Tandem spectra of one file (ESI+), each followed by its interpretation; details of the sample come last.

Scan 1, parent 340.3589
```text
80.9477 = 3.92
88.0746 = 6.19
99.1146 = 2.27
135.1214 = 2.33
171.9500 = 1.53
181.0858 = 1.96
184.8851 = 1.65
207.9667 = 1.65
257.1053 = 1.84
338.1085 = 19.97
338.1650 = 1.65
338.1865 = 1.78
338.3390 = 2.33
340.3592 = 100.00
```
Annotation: Ion formula probably C22H46NO+. A better scan would help confirm this. RT 8.5 min.

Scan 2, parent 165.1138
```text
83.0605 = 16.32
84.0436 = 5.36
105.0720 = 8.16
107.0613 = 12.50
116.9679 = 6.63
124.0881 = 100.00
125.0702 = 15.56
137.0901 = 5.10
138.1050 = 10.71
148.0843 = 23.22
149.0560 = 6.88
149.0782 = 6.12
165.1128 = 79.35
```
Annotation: Ion formula probably C8H13N4+. A better scan would help confirm this. RT 8.5 min.
Annotated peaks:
  m/z 165.1128 precursor
  m/z 124.0881 C6H10N3+
  m/z 107.0613 C6H7N2+
  m/z 83.0605 C4H7N2+

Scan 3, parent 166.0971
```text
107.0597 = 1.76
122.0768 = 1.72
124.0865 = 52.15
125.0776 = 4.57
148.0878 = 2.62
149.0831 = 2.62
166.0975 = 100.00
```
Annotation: C8H12N3O+; most likely C8H11N3O as [M+H]+. No structure assigned. A better scan would help confirm this. RT 8.5 min.
Structure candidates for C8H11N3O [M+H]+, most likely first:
  N-(2,5-dimethylpyrimidin-4-yl)acetamide, CC(=O)Nc1nc(C)ncc1C (in silico), p=0.06
  N-(2,6-dimethylpyrimidin-4-yl)acetamide, CC(=O)Nc1cc(C)nc(C)n1 (in silico), p=0.05
  N-(4,6-dimethylpyrimidin-2-yl)acetamide, CC(=O)Nc1nc(C)cc(C)n1, p=0.05
  something else, p=0.84
Annotated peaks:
  m/z 166.0975 precursor
  m/z 148.0878 C8H10N3+
  m/z 124.0865 C6H10N3+

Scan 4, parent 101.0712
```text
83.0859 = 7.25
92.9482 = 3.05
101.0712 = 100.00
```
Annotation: The ion is C4H9N2O+. A better scan would help confirm this. RT 8.5 min.

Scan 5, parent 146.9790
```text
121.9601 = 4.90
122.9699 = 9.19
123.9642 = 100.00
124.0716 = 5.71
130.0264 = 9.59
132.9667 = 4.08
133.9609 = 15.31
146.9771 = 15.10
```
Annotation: Reads as inorganic or metal-containing ion. RT 8.6 min.

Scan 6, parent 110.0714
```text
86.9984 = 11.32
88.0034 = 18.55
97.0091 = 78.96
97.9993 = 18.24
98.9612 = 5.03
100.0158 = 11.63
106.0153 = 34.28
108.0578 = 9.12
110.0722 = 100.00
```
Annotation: C5H8N3+; most likely C5H7N3 as [M+H]+. No structure assigned. Much of the strong signal is not assigned to this ion. RT 8.7 min.

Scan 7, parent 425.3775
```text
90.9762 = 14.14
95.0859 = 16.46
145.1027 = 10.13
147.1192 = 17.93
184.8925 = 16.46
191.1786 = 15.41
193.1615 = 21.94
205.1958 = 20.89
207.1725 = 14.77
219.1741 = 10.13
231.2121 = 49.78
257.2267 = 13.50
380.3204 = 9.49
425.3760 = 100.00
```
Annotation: The ion is C30H49O+. RT 8.7 min.

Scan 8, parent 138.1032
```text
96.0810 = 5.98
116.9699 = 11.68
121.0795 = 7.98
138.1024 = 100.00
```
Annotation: C7H12N3+; most likely C7H11N3 as [M+H]+. No structure assigned. RT 8.7 min.

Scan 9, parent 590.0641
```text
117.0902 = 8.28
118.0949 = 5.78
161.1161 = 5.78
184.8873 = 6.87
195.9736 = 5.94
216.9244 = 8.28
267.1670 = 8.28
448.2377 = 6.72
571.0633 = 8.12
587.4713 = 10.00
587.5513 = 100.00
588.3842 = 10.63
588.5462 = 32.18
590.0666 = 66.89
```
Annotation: Reads as inorganic or metal-containing ion. A better scan would help confirm this. RT 8.7 min.

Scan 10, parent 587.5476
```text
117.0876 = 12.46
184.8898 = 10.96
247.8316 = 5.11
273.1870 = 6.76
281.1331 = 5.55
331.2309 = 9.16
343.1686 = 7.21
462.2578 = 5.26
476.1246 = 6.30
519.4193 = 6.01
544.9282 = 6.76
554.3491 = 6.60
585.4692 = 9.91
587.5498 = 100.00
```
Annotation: Ion formula probably C36H72N2NaO2+. Another ion of the same compound would help confirm this. RT 8.7 min.

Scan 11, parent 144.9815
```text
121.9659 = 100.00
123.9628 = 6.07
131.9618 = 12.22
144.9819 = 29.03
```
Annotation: Reads as inorganic or metal-containing ion. RT 8.7 min.

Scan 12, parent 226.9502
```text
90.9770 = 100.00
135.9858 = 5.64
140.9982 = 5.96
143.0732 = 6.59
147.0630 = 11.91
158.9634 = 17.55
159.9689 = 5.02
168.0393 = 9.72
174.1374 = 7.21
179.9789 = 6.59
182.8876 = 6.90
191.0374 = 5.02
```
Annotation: Probably not a sample metabolite as such: salt cluster ion, C3H3O6Na4+. A better scan would help confirm this. RT 8.8 min.

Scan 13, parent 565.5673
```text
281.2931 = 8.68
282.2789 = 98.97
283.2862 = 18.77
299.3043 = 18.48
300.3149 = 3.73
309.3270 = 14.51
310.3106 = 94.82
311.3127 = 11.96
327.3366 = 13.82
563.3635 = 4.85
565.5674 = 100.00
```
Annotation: [M+H]+ of C36H72N2O2; probably N-[2-(hexadecanoylamino)ethyl]octadecanamide, CCCCCCCCCCCCCCCCCC(=O)NCCNC(=O)CCCCCCCCCCCCCCC or a near isomer. RT 8.9 min.
Structure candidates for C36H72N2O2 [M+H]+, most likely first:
  N-[2-(hexadecanoylamino)ethyl]octadecanamide, CCCCCCCCCCCCCCCCCC(=O)NCCNC(=O)CCCCCCCCCCCCCCC, p=0.72
  something else, p=0.28
Annotated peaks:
  m/z 565.5674 precursor
  m/z 327.3366 C20H43N2O+
  m/z 310.3106 C20H40NO+
  m/z 309.3270 C20H41N2+
  m/z 299.3043 C18H39N2O+
  m/z 282.2789 C18H36NO+
  m/z 281.2931 C18H37N2+

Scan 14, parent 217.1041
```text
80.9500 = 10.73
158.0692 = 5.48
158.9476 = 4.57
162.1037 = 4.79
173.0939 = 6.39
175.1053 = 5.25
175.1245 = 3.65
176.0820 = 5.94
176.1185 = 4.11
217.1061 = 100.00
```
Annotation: Reads as inorganic or metal-containing ion. A better scan would help confirm this. RT 8.9 min.

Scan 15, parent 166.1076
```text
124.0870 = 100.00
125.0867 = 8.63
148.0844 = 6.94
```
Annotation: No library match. No confident formula. RT 9.0 min.

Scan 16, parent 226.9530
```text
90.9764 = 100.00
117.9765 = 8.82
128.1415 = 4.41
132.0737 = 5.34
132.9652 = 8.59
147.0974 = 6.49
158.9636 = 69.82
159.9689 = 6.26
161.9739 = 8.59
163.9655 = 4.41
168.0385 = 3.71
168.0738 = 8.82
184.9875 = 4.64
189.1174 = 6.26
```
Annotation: Reads as inorganic or metal-containing ion. RT 9.0 min.

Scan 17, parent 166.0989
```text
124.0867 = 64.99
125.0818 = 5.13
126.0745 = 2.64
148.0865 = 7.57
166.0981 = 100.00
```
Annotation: C8H12N3O+; most likely C8H11N3O as [M+H]+. No structure assigned. RT 9.0 min.
Structure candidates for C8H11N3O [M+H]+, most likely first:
  N-(2,4-diaminophenyl)acetamide, CC(=O)Nc1ccc(N)cc1N, p=0.06
  CC(=O)Nc1ccc(C)c(N)n1 (in silico), p=0.05
  CC(=O)Nc1nc(N)ccc1C (in silico), p=0.04
  CC(=O)Nc1cc(C)cc(N)n1 (in silico), p=0.04
  something else, p=0.81
Annotated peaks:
  m/z 166.0981 precursor
  m/z 148.0865 C8H10N3+
  m/z 124.0867 C6H10N3+

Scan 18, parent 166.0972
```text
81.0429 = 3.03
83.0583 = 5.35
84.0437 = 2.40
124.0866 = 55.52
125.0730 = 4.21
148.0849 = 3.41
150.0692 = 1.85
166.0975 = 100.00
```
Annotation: Ion formula probably C8H12N3O+. A better scan would help confirm this. RT 9.0 min.
Structure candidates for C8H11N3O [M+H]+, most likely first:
  CC(=O)Nc1cnc(C)nc1C (in silico), p=0.04
  N-(2,5-dimethylpyrimidin-4-yl)acetamide, CC(=O)Nc1nc(C)ncc1C (in silico), p=0.04
  N-(4,6-dimethylpyrimidin-2-yl)acetamide, CC(=O)Nc1nc(C)cc(C)n1, p=0.03
  1-(4,6-dimethyl-1,3,5-triazin-2-yl)propan-2-one, CC(=O)Cc1nc(C)nc(C)n1, p=0.03
  something else, p=0.86
Annotated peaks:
  m/z 166.0975 precursor
  m/z 124.0866 C6H10N3+
  m/z 84.0437 C4H6NO+

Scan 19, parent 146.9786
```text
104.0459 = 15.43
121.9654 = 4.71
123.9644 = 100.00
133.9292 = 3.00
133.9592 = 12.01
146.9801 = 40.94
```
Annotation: Reads as inorganic or metal-containing ion. RT 9.1 min.

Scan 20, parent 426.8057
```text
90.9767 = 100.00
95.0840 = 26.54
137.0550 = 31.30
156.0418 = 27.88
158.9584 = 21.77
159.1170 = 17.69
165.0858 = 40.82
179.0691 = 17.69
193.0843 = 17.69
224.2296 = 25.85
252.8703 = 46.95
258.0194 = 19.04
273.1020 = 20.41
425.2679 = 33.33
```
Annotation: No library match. No confident formula. By mass alone: 159.1170 C12H15+. RT 9.1 min.

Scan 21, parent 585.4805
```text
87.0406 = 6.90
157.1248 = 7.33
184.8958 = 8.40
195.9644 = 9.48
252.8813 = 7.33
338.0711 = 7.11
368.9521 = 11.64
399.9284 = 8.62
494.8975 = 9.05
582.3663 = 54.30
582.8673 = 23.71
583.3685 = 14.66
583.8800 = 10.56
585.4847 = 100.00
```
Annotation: Ion formula probably C36H66NaO4+. A better scan would help confirm this. RT 9.2 min.

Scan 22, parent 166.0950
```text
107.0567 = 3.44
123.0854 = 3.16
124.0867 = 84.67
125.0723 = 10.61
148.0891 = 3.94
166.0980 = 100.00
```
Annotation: C8H12N3O+; most likely C8H11N3O as [M+H]+. No structure assigned. RT 9.2 min.
Structure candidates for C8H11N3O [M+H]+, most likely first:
  CC(=O)Nc1ccc(C)c(N)n1 (in silico), p=0.08
  CC(=O)Nc1cc(C)cc(N)n1 (in silico), p=0.04
  CC(=O)Nc1nc(N)ccc1C (in silico), p=0.03
  something else, p=0.85
Annotated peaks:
  m/z 166.0980 precursor
  m/z 125.0723 C6H9N2O+
  m/z 124.0867 C6H10N3+

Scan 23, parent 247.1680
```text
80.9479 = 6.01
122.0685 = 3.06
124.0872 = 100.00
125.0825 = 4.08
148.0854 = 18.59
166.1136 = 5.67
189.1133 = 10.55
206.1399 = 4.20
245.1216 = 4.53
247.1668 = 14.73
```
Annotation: Ion formula probably C12H19N6+. A better scan would help confirm this. RT 9.2 min.
Annotated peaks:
  m/z 247.1668 precursor
  m/z 206.1399 C10H16N5+
  m/z 189.1133 C10H13N4+
  m/z 125.0825 C5H9N4+
  m/z 124.0872 C6H10N3+

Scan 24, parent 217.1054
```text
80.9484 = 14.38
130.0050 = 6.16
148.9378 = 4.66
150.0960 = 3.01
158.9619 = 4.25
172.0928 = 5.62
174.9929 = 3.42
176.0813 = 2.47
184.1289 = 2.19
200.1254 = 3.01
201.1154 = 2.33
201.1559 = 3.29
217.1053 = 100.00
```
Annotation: Reads as inorganic or metal-containing ion. A better scan would help confirm this. RT 9.2 min.

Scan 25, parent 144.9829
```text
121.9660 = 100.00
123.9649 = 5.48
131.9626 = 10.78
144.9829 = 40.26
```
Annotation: Ion formula probably C5H2N2NaS+. This spectrum alone may not be enough to confirm it. Much of the strong signal is not assigned to this ion. RT 9.2 min.

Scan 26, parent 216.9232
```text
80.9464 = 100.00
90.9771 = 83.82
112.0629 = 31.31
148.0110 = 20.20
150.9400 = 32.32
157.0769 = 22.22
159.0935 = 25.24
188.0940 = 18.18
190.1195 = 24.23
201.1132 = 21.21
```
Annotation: Probably not a sample metabolite as such: salt cluster ion, C2O2ClF3Na3+. A better scan would help confirm this. RT 9.2 min.

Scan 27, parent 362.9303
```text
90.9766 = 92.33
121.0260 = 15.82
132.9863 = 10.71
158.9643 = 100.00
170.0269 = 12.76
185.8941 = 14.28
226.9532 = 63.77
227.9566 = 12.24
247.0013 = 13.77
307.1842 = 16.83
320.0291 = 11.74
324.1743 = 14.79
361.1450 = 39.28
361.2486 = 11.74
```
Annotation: Reads as inorganic or metal-containing ion. A better scan would help confirm this. RT 9.3 min.

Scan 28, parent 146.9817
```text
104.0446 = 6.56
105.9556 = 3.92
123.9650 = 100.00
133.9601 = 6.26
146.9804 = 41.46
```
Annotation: Reads as inorganic or metal-containing ion. RT 9.3 min.

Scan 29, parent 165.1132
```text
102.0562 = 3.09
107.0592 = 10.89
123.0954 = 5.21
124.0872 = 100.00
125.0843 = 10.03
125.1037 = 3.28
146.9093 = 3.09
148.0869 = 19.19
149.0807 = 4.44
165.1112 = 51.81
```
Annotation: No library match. Ranked ion formulas (unconfirmed): C8H13N4+, score 0.94. If C8H13N4+: main product ions: 148.0869 C8H10N3+, 124.0872 C6H10N3+, 107.0592 C6H7N2+. Precursor loses NH3 to 148.0869. RT 9.3 min.

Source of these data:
Sample origin: Homo sapiens
Instrument: impact
Time: day 2
Clinical group: healthy
Method: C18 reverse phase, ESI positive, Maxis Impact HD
Material: feces
Extract: ethanol-water (9:1)
Dataset: Malawi Legume Study
Repository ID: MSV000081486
